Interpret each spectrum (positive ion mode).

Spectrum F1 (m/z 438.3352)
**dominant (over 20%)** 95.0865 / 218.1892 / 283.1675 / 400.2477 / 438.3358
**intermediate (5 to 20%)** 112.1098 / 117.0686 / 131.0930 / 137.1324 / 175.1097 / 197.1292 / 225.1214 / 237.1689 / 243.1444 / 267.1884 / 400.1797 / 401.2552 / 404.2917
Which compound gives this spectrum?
Fragments with one fitting formula: 137.1324 C10H17+. tR 5.3 min.

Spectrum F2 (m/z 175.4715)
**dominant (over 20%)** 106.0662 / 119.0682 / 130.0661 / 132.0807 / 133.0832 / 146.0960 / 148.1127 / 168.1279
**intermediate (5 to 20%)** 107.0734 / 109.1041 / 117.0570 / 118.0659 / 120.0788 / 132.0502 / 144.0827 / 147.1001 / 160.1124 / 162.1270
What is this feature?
Unknown. tR 5.4 min.

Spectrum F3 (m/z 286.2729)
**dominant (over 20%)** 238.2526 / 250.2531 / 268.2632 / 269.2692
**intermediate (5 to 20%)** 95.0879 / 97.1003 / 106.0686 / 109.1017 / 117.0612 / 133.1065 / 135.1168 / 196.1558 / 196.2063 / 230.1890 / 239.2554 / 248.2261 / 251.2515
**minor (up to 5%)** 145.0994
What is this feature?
Best ion formula, uncertain: C17H36NO2+. This scan alone may not settle the call. tR 5.4 min.
Annotated peaks: m/z 97.1003 C7H13+ | m/z 109.1017 C8H13+ | m/z 135.1168 C10H15+ | m/z 196.2063 C13H26N+ | m/z 238.2526 C16H32N+ | m/z 250.2531 C17H32N+ | m/z 268.2632 C17H34NO+

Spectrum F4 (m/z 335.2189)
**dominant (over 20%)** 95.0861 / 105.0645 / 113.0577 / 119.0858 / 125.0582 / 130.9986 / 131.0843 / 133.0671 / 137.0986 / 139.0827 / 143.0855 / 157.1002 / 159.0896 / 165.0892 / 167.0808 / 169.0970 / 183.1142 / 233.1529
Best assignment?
Best ion formula, uncertain: C18H32NaO4+. This spectrum alone may not be enough to confirm it. tR 5.4 min.

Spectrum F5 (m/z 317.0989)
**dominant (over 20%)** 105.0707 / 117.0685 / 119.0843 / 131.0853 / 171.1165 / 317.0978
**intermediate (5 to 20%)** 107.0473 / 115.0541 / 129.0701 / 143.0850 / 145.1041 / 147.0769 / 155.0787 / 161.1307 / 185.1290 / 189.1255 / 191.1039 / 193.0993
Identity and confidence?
Fragments with one fitting formula: 147.0769 C5H11N2O3+, 143.0850 C11H11+, 131.0853 C10H11+, 129.0701 C10H9+, 115.0541 C9H7+. tR 5.4 min.

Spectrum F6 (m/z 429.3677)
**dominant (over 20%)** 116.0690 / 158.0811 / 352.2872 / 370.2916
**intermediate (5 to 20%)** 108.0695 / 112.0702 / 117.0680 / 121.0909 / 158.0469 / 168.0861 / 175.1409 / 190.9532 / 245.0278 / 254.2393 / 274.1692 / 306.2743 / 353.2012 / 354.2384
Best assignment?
Fragments with one fitting formula: 158.0811 C7H12NO3+. tR 5.4 min.

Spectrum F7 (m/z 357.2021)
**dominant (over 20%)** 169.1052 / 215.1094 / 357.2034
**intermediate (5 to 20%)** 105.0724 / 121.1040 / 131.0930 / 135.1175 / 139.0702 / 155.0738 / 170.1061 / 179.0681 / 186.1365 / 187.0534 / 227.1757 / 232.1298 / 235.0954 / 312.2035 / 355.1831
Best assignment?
Fragments with one fitting formula: 135.1175 C10H15+. tR 5.5 min.

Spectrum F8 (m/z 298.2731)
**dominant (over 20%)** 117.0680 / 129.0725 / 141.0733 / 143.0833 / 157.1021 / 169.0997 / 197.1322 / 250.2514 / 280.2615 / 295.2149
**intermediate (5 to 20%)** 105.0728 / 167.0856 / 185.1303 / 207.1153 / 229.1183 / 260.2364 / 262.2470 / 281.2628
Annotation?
Precursor loses H2O to 280.2615. tR 5.5 min.

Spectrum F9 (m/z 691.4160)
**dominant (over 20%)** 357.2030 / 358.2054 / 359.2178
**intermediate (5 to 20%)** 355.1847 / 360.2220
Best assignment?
Best ion formula, uncertain: C40H60NaO8+. tR 5.5 min.
Annotated peaks: m/z 357.2030 C20H30NaO4+

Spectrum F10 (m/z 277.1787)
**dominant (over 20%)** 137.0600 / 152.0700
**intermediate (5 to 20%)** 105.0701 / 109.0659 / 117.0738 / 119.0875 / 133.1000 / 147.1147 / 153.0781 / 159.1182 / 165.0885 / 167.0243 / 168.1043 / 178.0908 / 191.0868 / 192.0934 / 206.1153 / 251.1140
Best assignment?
Fragments with one fitting formula: 137.0600 C8H9O2+, 105.0701 C8H9+. tR 5.6 min.

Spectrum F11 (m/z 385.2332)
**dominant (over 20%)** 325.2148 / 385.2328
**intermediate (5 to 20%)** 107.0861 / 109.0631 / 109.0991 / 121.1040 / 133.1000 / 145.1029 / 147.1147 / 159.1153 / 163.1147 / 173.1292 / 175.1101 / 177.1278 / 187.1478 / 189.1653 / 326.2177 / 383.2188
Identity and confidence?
Fragments with one fitting formula: 107.0861 C8H11+. tR 5.6 min.

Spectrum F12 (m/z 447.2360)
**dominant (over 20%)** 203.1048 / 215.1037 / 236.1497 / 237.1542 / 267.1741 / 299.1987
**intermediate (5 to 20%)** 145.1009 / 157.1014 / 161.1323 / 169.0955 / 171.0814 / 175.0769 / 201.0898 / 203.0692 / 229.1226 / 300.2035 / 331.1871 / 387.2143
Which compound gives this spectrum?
Best ion formula, uncertain: C25H35O7+. tR 5.7 min.

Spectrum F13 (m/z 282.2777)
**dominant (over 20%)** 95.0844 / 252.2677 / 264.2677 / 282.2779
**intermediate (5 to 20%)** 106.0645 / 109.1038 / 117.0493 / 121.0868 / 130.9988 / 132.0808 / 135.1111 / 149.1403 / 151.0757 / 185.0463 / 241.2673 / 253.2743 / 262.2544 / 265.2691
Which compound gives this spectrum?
Precursor loses H2O to 264.2677, CH2O to 252.2677. tR 5.7 min.

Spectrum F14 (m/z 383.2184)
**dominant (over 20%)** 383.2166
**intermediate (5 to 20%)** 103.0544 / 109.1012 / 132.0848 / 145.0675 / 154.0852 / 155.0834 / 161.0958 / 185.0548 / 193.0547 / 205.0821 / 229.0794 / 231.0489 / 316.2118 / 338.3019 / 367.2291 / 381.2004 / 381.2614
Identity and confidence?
Fragments with one fitting formula: 109.1012 C8H13+, 103.0544 C8H7+. tR 5.8 min.

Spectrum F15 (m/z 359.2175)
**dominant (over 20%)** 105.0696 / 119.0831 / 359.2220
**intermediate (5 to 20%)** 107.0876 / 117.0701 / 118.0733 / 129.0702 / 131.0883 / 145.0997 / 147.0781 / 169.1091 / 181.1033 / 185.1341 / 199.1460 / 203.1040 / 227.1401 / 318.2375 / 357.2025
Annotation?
Fragments with one fitting formula: 129.0702 C10H9+, 117.0701 C9H9+, 105.0696 C8H9+. tR 5.8 min.

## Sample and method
Source given for the study: Coral
Instrument: Q Exactive
Dataset: Coral Organelles
